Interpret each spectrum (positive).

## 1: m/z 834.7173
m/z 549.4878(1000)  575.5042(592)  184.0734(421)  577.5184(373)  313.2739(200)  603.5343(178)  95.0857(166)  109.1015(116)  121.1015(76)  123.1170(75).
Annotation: Fragments with one fitting formula: 123.1170 C9H15+, 121.1015 C9H13+, 109.1015 C8H13+, 95.0857 C7H11+. tR 67.1 min.

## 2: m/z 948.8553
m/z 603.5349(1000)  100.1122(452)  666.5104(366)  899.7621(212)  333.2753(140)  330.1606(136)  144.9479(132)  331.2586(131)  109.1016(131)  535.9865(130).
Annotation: Fragments with one fitting formula: 109.1016 C8H13+, 100.1122 C6H14N+. tR 67.3 min.

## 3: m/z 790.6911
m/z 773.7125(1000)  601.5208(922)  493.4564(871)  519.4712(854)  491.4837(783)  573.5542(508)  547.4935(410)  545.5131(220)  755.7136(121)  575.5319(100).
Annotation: Best ion formula, uncertain: C49H92NO6+. Some main peaks are unassigned, so the spectrum may be mixed. tR 67.2 min.

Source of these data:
Organism: Mus musculus
MS platform: LTQ Orbitrap Velos Pro
Time: 1 days
Material: lung
Method: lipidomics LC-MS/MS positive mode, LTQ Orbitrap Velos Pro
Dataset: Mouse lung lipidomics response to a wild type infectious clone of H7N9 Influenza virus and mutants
